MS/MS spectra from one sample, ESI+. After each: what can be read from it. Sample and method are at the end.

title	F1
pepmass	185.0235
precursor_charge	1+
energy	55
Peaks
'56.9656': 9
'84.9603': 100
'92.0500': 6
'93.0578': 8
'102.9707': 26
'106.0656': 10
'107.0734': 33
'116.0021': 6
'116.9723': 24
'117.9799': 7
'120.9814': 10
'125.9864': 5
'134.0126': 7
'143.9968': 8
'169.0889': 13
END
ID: Reads as inorganic or metal-containing ion. Confidence 0.80. Elutes at 642 s.

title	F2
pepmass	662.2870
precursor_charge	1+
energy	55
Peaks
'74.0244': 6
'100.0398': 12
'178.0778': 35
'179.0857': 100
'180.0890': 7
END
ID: Low-mass fragments fit 100.0398 C4H6NO2+, 74.0244 C2H4NO2+. Elutes at 642 s.

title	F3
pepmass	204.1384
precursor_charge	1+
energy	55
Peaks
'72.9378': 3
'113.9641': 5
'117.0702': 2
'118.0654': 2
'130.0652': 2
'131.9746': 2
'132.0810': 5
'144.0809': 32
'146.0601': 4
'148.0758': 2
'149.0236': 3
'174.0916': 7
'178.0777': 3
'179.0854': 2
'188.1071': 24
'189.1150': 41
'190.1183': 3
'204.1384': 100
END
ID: C13H18NO+; most likely C13H17NO as [M+H]+. No structure assigned. Confidence 0.82. Elutes at 645 s.
Fragment ions: 204.1384 = precursor; 189.1150 = C12H15NO+•; 188.1071 = C12H14NO+ loss of CH4; 174.0916 = C11H12NO+ loss of C2H6; 148.0758 = C9H10NO+ loss of C4H8; 146.0601 = C9H8NO+ loss of C4H10; 144.0809 = C10H10N+ loss of C3H8O; 132.0810 = C9H10N+ loss of C4H8O; 130.0652 = C9H8N+ loss of C4H10O; 118.0654 = C8H8N+ loss of C5H10O; 117.0702 = C9H9+ loss of C4H9NO

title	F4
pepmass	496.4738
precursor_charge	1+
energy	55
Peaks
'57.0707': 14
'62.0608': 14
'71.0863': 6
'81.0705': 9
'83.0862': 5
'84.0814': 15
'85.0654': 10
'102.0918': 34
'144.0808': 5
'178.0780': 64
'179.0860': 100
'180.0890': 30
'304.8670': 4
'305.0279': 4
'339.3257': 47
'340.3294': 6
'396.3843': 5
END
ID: Low-mass fragments fit 102.0918 C5H12NO+, 85.0654 C5H9O+, 84.0814 C5H10N+, 81.0705 C6H9+. Elutes at 647 s.

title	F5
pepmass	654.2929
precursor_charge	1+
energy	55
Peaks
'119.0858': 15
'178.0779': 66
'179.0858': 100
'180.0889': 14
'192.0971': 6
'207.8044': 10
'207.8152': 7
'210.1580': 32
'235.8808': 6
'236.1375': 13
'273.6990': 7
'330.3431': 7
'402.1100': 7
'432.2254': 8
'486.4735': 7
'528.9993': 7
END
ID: Ion formula probably C39H41N3NaO5+. Confidence 0.66. Elutes at 650 s.
Fragment ions: 402.1100 = C22H16N3O5+; 236.1375 = C10H19N3NaO2+; 210.1580 = C9H21N3NaO+; 179.0858 = C14H11+; 178.0779 = C14H10+•; 119.0858 = C9H11+

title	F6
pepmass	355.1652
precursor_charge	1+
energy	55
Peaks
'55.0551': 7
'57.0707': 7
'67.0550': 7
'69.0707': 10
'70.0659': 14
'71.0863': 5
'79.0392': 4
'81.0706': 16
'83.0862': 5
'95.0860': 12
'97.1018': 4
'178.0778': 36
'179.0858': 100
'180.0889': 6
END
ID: Ion formula probably C20H23N2O4+. Confidence 0.61. Elutes at 649 s.
Candidates for C20H22N2O4 [M+H]+, with the chance of each: NCCCC(NC(=O)OCC1c2ccccc2-c2ccccc21)C(=O)O, p=0.39; other, p=0.61
Fragment ions: 179.0858 = C14H11+; 178.0778 = C14H10+•; 97.1018 = C7H13+; 95.0860 = C7H11+; 83.0862 = C6H11+; 81.0706 = C6H9+; 79.0392 = C2H7O3+; 71.0863 = C5H11+; 70.0659 = C4H8N+; 69.0707 = C5H9+; 67.0550 = C5H7+; 57.0707 = C4H9+; 55.0551 = C4H7+

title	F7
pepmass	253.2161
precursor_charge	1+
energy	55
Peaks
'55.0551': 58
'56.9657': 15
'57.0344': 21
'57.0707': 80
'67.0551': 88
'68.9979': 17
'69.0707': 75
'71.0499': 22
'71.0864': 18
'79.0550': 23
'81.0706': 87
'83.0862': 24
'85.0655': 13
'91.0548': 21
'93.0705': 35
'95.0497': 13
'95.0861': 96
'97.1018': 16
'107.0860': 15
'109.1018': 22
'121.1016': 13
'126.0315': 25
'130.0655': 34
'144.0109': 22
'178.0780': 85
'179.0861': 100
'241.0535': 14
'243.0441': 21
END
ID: Composition C16H29O2+; not identified further. Confidence 0.99. Elutes at 645 s.
Fragment ions: 121.1016 = C9H13+; 109.1018 = C8H13+; 107.0860 = C8H11+; 97.1018 = C7H13+; 95.0861 = C7H11+; 95.0497 = C6H7O+; 93.0705 = C7H9+; 91.0548 = C7H7+; 85.0655 = C5H9O+; 83.0862 = C6H11+; 81.0706 = C6H9+; 79.0550 = C6H7+; 71.0864 = C5H11+; 71.0499 = C4H7O+; 69.0707 = C5H9+; 68.9979 = C3HO2+; 67.0551 = C5H7+; 57.0707 = C4H9+; 57.0344 = C3H5O+; 55.0551 = C4H7+

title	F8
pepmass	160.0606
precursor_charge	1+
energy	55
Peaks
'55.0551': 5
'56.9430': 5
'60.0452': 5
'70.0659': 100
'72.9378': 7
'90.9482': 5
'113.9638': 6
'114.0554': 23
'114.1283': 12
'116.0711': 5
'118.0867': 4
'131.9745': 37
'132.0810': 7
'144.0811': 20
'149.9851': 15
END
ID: C6H10NO4+; most likely C6H9NO4 as [M+H]+. No structure assigned. Confidence 0.78. Elutes at 651 s.
Candidates for C6H9NO4 [M+H]+, with the chance of each: pyrrolidine-1,2-dicarboxylic acid, O=C(O)C1CCCN1C(=O)O, p=0.32; other, p=0.68
Fragment ions: 116.0711 = C5H10NO2+ loss of CO2; 114.0554 = C5H8NO2+ loss of CH2O2; 70.0659 = C4H8N+ loss of C2H2O4; 60.0452 = C2H6NO+; 55.0551 = C4H7+

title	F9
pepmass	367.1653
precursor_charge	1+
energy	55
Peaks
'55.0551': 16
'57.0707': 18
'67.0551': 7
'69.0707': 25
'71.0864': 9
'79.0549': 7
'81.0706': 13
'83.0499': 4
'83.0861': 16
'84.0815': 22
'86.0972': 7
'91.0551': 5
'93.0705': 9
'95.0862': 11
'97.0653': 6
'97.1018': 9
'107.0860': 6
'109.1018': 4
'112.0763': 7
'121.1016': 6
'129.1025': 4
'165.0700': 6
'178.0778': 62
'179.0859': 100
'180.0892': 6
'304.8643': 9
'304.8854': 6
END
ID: Ion formula probably C21H23N2O4+. A better scan would help confirm this. Confidence 0.76. The spectrum may be mixed. Elutes at 653 s.
Fragment ions: 179.0859 = C14H11+; 178.0778 = C14H10+•; 165.0700 = C13H9+; 129.1025 = C6H13N2O+; 121.1016 = C9H13+; 112.0763 = C6H10NO+; 109.1018 = C8H13+; 107.0860 = C8H11+; 97.1018 = C7H13+; 97.0653 = C6H9O+; 95.0862 = C7H11+; 93.0705 = C7H9+; 91.0551 = C7H7+; 86.0972 = C5H12N+; 84.0815 = C5H10N+; 83.0861 = C6H11+; 83.0499 = C5H7O+; 81.0706 = C6H9+; 79.0549 = C6H7+; 71.0864 = C5H11+; 69.0707 = C5H9+; 67.0551 = C5H7+; 57.0707 = C4H9+; 55.0551 = C4H7+

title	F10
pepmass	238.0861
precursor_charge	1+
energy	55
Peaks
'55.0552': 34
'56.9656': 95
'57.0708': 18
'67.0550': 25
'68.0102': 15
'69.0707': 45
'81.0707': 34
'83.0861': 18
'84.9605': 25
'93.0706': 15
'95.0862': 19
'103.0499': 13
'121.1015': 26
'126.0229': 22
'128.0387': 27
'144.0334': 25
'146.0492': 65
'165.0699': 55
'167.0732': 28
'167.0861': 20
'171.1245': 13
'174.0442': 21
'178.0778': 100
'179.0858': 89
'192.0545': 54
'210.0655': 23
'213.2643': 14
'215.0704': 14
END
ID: Ion formula probably C15H12NO2+. Elutes at 646 s.

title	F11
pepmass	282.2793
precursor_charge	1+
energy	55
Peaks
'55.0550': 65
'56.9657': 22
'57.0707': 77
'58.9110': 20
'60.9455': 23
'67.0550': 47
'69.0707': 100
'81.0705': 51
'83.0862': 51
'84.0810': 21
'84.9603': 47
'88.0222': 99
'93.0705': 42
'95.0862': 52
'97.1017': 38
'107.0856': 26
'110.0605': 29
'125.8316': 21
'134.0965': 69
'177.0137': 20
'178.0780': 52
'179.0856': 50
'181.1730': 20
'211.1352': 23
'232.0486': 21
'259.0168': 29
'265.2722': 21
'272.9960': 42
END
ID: Composition C18H36NO+; not identified further. Elutes at 646 s.

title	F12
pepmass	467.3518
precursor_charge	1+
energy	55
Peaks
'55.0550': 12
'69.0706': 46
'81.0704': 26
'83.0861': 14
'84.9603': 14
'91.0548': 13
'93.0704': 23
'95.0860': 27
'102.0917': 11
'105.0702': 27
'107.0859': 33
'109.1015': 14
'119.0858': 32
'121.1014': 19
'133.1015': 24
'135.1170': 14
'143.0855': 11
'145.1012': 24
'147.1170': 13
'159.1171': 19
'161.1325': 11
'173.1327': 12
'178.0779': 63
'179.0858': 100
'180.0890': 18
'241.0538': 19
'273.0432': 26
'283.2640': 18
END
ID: Ion formula probably C31H47O3+. This ion alone may not settle the call. Confidence 0.78. Elutes at 644 s.
Fragment ions: 283.2640 = C18H35O2+; 179.0858 = C14H11+; 178.0779 = C14H10+•; 173.1327 = C13H17+; 161.1325 = C12H17+; 159.1171 = C12H15+; 147.1170 = C11H15+; 145.1012 = C11H13+; 143.0855 = C11H11+; 135.1170 = C10H15+; 133.1015 = C10H13+; 121.1014 = C9H13+; 119.0858 = C9H11+; 109.1015 = C8H13+; 107.0859 = C8H11+; 105.0702 = C8H9+; 95.0860 = C7H11+; 93.0704 = C7H9+; 91.0548 = C7H7+; 83.0861 = C6H11+; 81.0704 = C6H9+; 69.0706 = C5H9+; 55.0550 = C4H7+

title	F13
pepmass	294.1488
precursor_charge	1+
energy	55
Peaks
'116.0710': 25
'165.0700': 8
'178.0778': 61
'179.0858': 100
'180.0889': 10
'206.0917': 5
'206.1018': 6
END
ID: [M+H]+ of C19H19NO2; a weak lead is 9H-fluoren-9-ylmethyl pyrrolidine-2-carboxylate, O=C(OCC1c2ccccc2-c2ccccc21)C1CCCN1 or something close to it. Confidence 0.50. Elutes at 646 s.
Candidates for C19H19NO2 [M+H]+, with the chance of each: 9H-fluoren-9-ylmethyl pyrrolidine-2-carboxylate, O=C(OCC1c2ccccc2-c2ccccc21)C1CCCN1, p=0.39; other, p=0.61
Fragment ions: 179.0858 = C14H11+; 178.0778 = C14H10+•; 165.0700 = C13H9+; 116.0710 = C5H10NO2+

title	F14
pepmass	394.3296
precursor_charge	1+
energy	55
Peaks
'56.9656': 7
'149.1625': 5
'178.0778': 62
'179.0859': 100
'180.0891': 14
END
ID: Ion formula probably C22H45NNaO3+. This ion alone may not settle the call. Elutes at 647 s.

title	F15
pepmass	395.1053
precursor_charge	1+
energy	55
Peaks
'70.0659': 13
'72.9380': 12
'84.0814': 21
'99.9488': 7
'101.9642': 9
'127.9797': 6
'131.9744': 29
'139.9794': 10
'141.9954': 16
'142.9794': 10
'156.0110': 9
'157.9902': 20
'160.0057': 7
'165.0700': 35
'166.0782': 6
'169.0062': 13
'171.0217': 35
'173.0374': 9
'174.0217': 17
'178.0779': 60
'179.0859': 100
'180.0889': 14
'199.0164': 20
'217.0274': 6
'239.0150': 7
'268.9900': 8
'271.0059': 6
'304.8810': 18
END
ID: Low-mass fragments fit 84.0814 C5H10N+. Possible markers: 84.0814 (lysine or pipecolate immonium). Elutes at 652 s.

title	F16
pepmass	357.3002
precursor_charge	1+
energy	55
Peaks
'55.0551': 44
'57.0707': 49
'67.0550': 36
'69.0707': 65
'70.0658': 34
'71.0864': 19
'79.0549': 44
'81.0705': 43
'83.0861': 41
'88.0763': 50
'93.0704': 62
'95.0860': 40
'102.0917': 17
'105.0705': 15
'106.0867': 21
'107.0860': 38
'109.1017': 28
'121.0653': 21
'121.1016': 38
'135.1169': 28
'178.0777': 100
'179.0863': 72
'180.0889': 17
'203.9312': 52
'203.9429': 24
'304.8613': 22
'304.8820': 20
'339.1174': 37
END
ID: Low-mass fragments fit 135.1169 C10H15+, 121.1016 C9H13+, 121.0653 C8H9O+, 109.1017 C8H13+, 107.0860 C8H11+, 106.0867 C4H12NO2+, 105.0705 C8H9+, 102.0917 C5H12NO+, 95.0860 C7H11+, 93.0704 C7H9+, 88.0763 C4H10NO+, 83.0861 C6H11+, 81.0705 C6H9+, 79.0549 C6H7+, 70.0658 C4H8N+. Possible markers: 70.0658 (proline immonium). Elutes at 652 s.

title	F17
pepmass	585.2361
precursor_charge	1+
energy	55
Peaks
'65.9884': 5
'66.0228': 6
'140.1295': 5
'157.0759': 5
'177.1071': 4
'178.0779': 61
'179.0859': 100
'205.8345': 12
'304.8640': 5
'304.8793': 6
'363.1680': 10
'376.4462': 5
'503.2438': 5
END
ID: Ion formula probably C35H34N2NaO5+. Likely class: Fluorenes. This ion alone may not settle the call. Confidence 0.76. Elutes at 654 s.
Fragment ions: 179.0859 = C14H11+; 178.0779 = C14H10+•; 157.0759 = C10H9N2+

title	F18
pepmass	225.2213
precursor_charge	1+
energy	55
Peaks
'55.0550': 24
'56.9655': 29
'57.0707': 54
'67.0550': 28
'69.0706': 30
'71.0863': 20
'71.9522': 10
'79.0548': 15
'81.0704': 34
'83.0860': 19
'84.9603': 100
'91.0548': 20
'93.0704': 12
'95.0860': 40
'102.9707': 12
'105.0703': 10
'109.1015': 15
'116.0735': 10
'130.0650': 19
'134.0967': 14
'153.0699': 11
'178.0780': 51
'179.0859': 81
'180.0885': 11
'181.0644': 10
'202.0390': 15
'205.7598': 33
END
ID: Ion formula probably C15H29O+. Much of the strong signal is not assigned to this ion. Elutes at 646 s.

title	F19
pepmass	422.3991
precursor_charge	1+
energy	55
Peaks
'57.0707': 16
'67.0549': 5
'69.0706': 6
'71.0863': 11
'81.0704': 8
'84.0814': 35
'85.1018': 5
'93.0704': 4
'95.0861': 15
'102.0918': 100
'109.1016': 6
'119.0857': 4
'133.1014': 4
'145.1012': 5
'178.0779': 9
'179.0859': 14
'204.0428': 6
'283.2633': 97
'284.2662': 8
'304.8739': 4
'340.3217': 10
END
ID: Low-mass fragments fit 109.1016 C8H13+, 102.0918 C5H12NO+, 95.0861 C7H11+, 85.1018 C6H13+, 84.0814 C5H10N+, 81.0704 C6H9+, 69.0706 C5H9+, 67.0549 C5H7+. Possible markers: 84.0814 (lysine or pipecolate immonium). Elutes at 644 s.

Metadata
Source: Bacteroides thetaiotaomicron
Instrument: Thermo Q-Exactive HF
Sample: material: microbial cells; method: Fmoc-derivatization-LC-HRMS; time: 24 h; treatment: 13C-labelled inulin tracer; strain: ATCC 29148; sample source: Bacteroides thetaiotaomicron cells
Title: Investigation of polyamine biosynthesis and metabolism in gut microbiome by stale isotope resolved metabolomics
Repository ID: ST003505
